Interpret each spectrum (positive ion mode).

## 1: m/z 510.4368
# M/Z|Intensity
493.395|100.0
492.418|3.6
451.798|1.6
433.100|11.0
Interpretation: Composition C27H60NO7+; not identified further. A better scan would help confirm this. Retention time: 24.3 min.

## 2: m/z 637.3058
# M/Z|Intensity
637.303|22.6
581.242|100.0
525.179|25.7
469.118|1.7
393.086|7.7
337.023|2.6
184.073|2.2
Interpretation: Mass differences fit C4H8 to 581.242. Formula candidates: C33H49O10S+ 0.13. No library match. Retention time: 24.2 min.

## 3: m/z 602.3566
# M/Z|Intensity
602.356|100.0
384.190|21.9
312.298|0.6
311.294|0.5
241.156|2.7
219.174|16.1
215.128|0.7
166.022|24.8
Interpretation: [M+Na]+ of C34H49N3O5, probably Cn1c(=O)n(Cc2cc(C(C)(C)C)c(O)c(C(C)(C)C)c2)c(=O)n(Cc2cc(C(C)(C)C)c(O)c(C(C)(C)C)c2)c1=O. Estimated probability 0.77. Retention time: 23.7 min.
Candidates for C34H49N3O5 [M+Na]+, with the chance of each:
  Cn1c(=O)n(Cc2cc(C(C)(C)C)c(O)c(C(C)(C)C)c2)c(=O)n(Cc2cc(C(C)(C)C)c(O)c(C(C)(C)C)c2)c1=O (77%)
  other (23%)
Peaks:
  602.356 C34H49N3NaO5+ (precursor)
  384.190 C19H27N3NaO4+
  241.156 C15H22NaO+
  219.174 C15H23O+ (*Cc1cc(C(C)(C)C)c(O)c(C(C)(C)C)c1)
  166.022 C4H5N3NaO3+

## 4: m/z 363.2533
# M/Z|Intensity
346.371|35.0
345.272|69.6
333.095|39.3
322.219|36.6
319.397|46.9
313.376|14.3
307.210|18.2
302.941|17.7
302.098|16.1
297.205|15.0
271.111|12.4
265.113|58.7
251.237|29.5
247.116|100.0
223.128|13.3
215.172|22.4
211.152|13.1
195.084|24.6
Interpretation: Composition C22H35O4+; not identified further. A better scan would help confirm this. Retention time: 24.4 min.

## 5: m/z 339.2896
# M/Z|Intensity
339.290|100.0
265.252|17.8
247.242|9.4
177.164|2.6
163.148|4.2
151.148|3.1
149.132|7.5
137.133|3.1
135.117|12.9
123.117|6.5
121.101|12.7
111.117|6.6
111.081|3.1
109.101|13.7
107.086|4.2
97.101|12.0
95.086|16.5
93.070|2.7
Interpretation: Ion C21H39O3+, likely [M+H-H2O]+ of C21H40O4; structure open. Estimated probability 0.85. Retention time: 23.6 min.
Peaks:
  339.290 C21H39O3+ (precursor)
  265.252 C18H33O+
  247.242 C18H31+
  177.164 C13H21+
  163.148 C12H19+
  151.148 C11H19+
  149.132 C11H17+
  137.133 C10H17+
  135.117 C10H15+
  123.117 C9H15+
  121.101 C9H13+
  111.117 C8H15+
  111.081 C7H11O+
  109.101 C8H13+
  107.086 C8H11+
  97.101 C7H13+
  95.086 C7H11+
  93.070 C7H9+

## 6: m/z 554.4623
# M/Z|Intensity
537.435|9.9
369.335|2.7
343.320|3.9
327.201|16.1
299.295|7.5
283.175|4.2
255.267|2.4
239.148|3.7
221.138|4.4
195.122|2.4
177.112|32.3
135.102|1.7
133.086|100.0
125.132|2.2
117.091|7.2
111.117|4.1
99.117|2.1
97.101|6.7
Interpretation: Tentatively CCCCCCCCCCCCCCCOCCOCCOCCOCCOCCOCCOCCO or a related isomer (C29H60O8, [M+NH4]+). Estimated probability 0.53. Retention time: 23.8 min.
Candidates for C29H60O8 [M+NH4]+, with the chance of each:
  CCCCCCCCCCCCCCCOCCOCCOCCOCCOCCOCCOCCO (53%)
  other (47%)
Peaks:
  537.435 C29H61O8+
  327.201 C14H31O8+
  299.295 C19H39O2+
  283.175 C12H27O7+
  117.091 C6H13O2+
  111.117 C8H15+
  97.101 C7H13+

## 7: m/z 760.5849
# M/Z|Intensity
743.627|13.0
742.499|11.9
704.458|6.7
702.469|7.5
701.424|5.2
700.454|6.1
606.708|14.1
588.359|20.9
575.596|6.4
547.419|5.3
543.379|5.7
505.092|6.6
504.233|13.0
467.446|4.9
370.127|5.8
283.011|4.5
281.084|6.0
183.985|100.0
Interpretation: Best ion formula, uncertain: C42H83NO8P+. A better scan would help confirm this. Much of the strong signal is not assigned to this ion. Retention time: 24.2 min.

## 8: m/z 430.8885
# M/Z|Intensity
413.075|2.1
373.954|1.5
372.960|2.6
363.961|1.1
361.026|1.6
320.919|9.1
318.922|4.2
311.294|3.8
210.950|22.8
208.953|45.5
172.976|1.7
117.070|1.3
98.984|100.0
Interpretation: Reads as inorganic or metal-containing ion. Estimated probability 0.80. Retention time: 23.7 min.

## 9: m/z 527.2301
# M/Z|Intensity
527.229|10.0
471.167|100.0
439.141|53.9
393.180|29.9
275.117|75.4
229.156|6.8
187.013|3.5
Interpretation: Best ion formula, uncertain: C24H42NaO7P2+. Another ion of the same compound would help confirm this. Estimated probability 0.73. Retention time: 24.3 min.
Peaks:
  527.229 C24H42NaO7P2+ (precursor)
  471.167 C20H34NaO7P2+
  439.141 C19H30NaO6P2+
  229.156 C14H22NaO+

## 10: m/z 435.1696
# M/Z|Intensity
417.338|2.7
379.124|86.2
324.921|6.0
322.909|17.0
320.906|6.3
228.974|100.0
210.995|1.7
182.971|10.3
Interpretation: Best ion formula, uncertain: C19H33O7P2+. A better scan would help confirm this. Much of the strong signal is not assigned to this ion. Retention time: 23.6 min.

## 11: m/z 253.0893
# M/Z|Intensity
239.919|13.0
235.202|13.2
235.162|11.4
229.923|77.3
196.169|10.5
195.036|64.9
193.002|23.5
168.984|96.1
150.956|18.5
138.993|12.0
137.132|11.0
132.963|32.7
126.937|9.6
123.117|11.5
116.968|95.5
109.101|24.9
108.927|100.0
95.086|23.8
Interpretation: Low-mass fragments fit 123.117 C9H15+, 109.101 C8H13+, 95.086 C7H11+. Formula: undetermined. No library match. Retention time: 24.0 min.

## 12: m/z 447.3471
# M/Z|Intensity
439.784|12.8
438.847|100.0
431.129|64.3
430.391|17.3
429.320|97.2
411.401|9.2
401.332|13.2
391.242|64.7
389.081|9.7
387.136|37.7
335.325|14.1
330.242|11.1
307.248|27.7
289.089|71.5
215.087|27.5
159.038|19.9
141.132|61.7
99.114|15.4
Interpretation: Best ion formula, uncertain: C28H47O4+. Much of the strong signal is not assigned to this ion. Retention time: 23.7 min.

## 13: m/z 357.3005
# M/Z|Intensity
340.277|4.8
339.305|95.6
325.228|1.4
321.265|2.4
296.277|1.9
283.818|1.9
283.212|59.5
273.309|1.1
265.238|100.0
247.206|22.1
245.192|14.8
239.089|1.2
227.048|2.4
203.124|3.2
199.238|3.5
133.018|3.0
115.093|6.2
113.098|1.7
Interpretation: Composition C21H41O4+; not identified further. A better scan would help confirm this. Much of the strong signal is not assigned to this ion. Retention time: 23.3 min.

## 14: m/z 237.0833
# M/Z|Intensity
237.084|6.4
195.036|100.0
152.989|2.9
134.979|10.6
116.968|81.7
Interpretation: Likely calcium adduct ion: CaC8H21O3S+. Estimated probability 0.93. Retention time: 23.4 min.

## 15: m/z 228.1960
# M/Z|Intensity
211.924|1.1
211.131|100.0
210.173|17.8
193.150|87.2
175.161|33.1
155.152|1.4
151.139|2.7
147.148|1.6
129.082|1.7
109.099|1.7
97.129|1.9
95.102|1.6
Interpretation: Composition C13H26NO2+; not identified further. A better scan would help confirm this. Much of the strong signal is not assigned to this ion. Retention time: 24.4 min.

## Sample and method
Species: Homo sapiens
Mass spectrometer: LTQ Orbitrap Velos
Extract: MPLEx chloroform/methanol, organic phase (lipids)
Treatment: mock infection
Method: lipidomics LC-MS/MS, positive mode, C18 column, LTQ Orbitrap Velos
Material: cultured lung cells, lipid extract
Time: 12 h
Strain: Calu-3
Data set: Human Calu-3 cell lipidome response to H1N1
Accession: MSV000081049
